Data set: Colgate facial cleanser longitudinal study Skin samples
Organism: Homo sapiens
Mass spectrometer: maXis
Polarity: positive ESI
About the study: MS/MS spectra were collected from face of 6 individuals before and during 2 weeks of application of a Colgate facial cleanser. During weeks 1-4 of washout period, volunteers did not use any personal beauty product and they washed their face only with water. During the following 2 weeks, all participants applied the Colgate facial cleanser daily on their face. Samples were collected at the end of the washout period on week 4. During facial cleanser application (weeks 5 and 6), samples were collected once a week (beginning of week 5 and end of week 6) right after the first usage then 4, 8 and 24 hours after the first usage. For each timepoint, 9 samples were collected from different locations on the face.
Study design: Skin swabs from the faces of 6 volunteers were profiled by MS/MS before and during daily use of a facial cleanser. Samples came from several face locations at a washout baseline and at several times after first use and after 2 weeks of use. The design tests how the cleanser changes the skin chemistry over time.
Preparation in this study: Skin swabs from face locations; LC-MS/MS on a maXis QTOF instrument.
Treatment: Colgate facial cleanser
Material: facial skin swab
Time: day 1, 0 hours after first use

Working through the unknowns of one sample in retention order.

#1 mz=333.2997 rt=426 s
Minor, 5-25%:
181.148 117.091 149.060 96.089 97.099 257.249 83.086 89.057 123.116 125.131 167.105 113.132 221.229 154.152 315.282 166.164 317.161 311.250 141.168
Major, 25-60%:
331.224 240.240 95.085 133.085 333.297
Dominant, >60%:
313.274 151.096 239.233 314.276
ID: Tentative composition C19H41O4+. This scan alone may not settle the call.

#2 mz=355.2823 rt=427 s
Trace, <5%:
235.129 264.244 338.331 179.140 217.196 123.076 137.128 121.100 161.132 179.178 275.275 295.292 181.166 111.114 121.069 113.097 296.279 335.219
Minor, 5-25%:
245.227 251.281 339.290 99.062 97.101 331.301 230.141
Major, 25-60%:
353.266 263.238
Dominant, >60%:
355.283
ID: Tentative composition C21H39O4+.

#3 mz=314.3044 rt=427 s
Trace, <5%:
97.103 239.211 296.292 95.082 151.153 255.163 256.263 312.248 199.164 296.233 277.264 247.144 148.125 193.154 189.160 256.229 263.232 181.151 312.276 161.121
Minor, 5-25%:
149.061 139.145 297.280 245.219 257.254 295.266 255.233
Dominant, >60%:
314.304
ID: Ion formula C19H40NO2+; adduct and structure open.

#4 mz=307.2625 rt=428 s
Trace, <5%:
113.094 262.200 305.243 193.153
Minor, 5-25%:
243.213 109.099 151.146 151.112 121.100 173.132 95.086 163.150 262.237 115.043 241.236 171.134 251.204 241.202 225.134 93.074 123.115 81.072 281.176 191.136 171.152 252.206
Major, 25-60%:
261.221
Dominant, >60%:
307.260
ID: Likely the lipid FA 18:3 ethyl ester (C20H34O2, [M+H]+).

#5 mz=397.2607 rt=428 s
Trace, <5%:
141.161 205.039 133.090 95.082 279.056 104.056 296.296 109.106 97.100 256.208 255.203 147.111 247.240 219.209 265.099 301.286 125.129 174.139 195.100 233.221
Minor, 5-25%:
187.030 89.058 [C4H9O2+] 317.307 [C19H41O3+ (loss of SO3)] 108.077 85.100 [C6H13+] 173.130
Major, 25-60%:
395.365
Dominant, >60%:
107.069 [C4H11O3+]
ID: Tentative composition C19H41O6S+. Confidence 0.62.
Chance of each structure for C19H40O6S [M+H]+: CCCCCCCCCCCC(CCS(=O)(=O)O)COCCOCCO 0.32; CCCCCCC(CCCC)COCCOCCOCCCS(=O)(=O)O 0.09; 2-(2-pentadecoxyethoxy)ethyl hydrogen sulfate, CCCCCCCCCCCCCCCOCCOCCOS(=O)(=O)O 0.03; none of these 0.56

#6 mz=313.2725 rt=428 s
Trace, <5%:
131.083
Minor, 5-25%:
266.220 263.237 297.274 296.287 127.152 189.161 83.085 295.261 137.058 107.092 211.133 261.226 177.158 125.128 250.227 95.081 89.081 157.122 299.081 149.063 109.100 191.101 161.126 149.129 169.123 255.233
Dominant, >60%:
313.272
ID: Tentative composition C19H37O3+.

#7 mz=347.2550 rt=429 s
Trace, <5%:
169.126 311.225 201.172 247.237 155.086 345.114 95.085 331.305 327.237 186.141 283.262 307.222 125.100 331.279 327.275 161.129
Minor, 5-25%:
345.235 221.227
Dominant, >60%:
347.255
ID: Ion formula C20H36NaO3+; adduct and structure open. Another ion of the same compound would help confirm this.

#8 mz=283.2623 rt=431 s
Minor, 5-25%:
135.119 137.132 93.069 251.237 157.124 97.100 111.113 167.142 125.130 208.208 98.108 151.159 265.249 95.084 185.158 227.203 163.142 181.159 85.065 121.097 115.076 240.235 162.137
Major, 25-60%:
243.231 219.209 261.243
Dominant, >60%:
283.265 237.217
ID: Ion formula C18H35O2+; adduct and structure open.

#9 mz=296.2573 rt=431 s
Minor, 5-25%:
135.115 171.139 220.215 238.222 213.182 245.225 99.082 107.085 [C8H11+] 123.118 [C9H15+] 149.133 [C11H17+] 111.082 167.142 [C11H19O+] 93.073 125.132 [C9H17+] 97.099 143.097 136.123 186.153 97.067 83.086 [C6H11+] 165.125 181.160 [C12H21O+] 185.153 [C11H21O2+]
Major, 25-60%:
219.209 [C16H27+ (loss of C2H7NO2)] 95.084 256.238
Dominant, >60%:
237.222 [C16H29O+ (loss of C2H5NO)] 255.230 [C16H31O2+ (loss of C2H3N)]
ID: Tentative composition C18H34NO2+. This scan alone may not settle the call. Confidence 0.88.

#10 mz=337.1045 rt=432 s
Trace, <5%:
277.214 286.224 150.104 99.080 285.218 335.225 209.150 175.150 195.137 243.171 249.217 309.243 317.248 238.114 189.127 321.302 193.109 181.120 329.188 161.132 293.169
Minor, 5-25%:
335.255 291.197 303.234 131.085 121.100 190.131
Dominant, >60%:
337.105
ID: Ion formula C18H18NaO5+; adduct and structure open. Another ion of the same compound would help confirm this.

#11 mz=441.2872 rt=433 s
Trace, <5%:
211.244
Minor, 5-25%:
362.333 133.084 89.060 [C4H9O2+]
Major, 25-60%:
151.096 [C6H15O4+]
Dominant, >60%:
361.330 [C21H45O4+ (loss of SO3)]
ID: [M+H]+ of C21H44O7S; a weak lead is 2-[2-(2-pentadecoxyethoxy)ethoxy]ethyl hydrogen sulfate, CCCCCCCCCCCCCCCOCCOCCOCCOS(=O)(=O)O or something close to it. Class: Organic sulfuric acids and derivatives. Confidence 0.63.
Chance of each structure for C21H44O7S [M+H]+: 2-[2-(2-pentadecoxyethoxy)ethoxy]ethyl hydrogen sulfate, CCCCCCCCCCCCCCCOCCOCCOCCOS(=O)(=O)O 0.63; none of these 0.37

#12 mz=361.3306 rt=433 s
Trace, <5%:
152.096 359.236 341.257 109.102 [C8H13+] 135.097 274.280 132.069 301.207 323.256 155.177 282.169 232.180 253.218 156.181 219.166 169.123 268.299
Minor, 5-25%:
89.059 133.083 299.293 [C19H39O2+ (loss of C2H6O2)] 299.253 107.067 321.237 127.148 [C9H19+] 85.102 [C6H13+] 211.243 [C15H31+]
Major, 25-60%:
361.328 [C21H45O4+ precursor]
Dominant, >60%:
151.095 [C6H15O4+]
ID: Ion C21H45O4+, likely [M+H]+ of C21H44O4; structure open. This scan alone may not settle the call. Confidence 0.87.
Chance of each structure for C21H44O4 [M+H]+: 2-[2-(2-pentadecoxyethoxy)ethoxy]ethanol, CCCCCCCCCCCCCCCOCCOCCOCCO 0.39; 1-[2-[2-(2-heptoxyethoxy)ethoxy]ethoxy]octane, CCCCCCCCOCCOCCOCCOCCCCCCC 0.03; none of these 0.58

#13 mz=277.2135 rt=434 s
Trace, <5%:
107.082 95.084 [C7H11+] 165.094 177.083 260.067 117.059 187.151 179.102 123.076 [C6H12NaO+] 153.091 245.213 167.097
Minor, 5-25%:
219.211 [C16H27+ (loss of H3NaO2)] 113.096 [C7H13O+] 131.085 173.136 121.099 135.079 [C7H12NaO+] 261.220 124.088 111.079 [C5H12NaO+] 243.215 120.037 137.087 159.115 133.102 [C10H13+] 259.208
Dominant, >60%:
277.214 [C16H30NaO2+ precursor]
ID: Likely the lipid FA 16:1 (C16H30O2, [M+Na]+). Another ion of the same compound would help confirm this. Confidence 0.74.

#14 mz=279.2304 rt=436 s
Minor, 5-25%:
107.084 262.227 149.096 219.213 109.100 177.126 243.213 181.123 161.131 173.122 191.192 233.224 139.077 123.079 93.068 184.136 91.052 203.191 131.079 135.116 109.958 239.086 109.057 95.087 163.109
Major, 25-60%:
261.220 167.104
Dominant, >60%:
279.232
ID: Ion formula C18H31O2+; adduct and structure open.

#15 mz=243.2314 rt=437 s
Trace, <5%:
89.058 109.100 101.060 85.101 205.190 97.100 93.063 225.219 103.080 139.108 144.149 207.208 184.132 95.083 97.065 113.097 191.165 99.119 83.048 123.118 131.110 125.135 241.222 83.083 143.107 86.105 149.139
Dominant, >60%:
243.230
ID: Ion formula C15H31O2+; adduct and structure open.

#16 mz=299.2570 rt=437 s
Minor, 5-25%:
271.223 123.115 [C9H15+] 255.229 97.101 [C7H13+] 121.105 137.133 [C10H17+] 125.133 [C9H17+] 256.232 217.195 [C16H25+ (loss of C2H10O3)] 95.085 [C7H11+] 177.162 267.229 115.073 257.243 251.231 285.237 135.118 [C10H15+] 239.232 153.120 231.206 253.219 87.043 [C4H7O2+] 272.238 149.127
Major, 25-60%:
219.208 238.222
Dominant, >60%:
237.222 [C16H29O+ (loss of C2H6O2)] 299.255 [C18H35O3+ precursor]
ID: Ion formula C18H35O3+; adduct and structure open. This scan alone may not settle the call. Confidence 0.95.

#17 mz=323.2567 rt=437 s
Trace, <5%:
121.102 [C9H13+] 217.142 305.245 [C20H33O2+ (loss of H2O)] 175.147 [C13H19+] 321.140 306.245 235.169 283.266 125.133 209.150 269.182 249.218 161.132 317.194 149.098 243.198 205.194
Minor, 5-25%:
321.240 278.216 282.276 145.104 165.129 99.081 [C6H11O+] 259.207 [C18H27O+ (loss of C2H8O2)] 221.164
Major, 25-60%:
323.259 [C20H35O3+ precursor] 179.143 [C12H19O+]
Dominant, >60%:
277.216 [C18H29O2+ (loss of C2H6O)]
ID: Ion C20H35O3+, likely [M+H]+ of C20H34O3; structure open. Class: Fatty Acyls. Confidence 0.86.

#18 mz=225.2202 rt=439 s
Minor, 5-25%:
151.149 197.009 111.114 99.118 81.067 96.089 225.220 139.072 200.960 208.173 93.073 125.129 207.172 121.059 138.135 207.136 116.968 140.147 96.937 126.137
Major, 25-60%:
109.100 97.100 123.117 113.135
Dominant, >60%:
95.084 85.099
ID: Ion formula C15H29O+; adduct and structure open. This scan alone may not settle the call. Much of the strong signal is not assigned to this ion.

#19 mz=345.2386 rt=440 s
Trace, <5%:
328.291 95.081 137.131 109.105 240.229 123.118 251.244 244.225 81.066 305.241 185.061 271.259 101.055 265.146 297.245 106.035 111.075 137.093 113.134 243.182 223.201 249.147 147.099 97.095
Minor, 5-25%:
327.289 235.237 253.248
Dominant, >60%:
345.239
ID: Ion formula C20H34NaO3+; adduct and structure open. Another ion of the same compound would help confirm this.
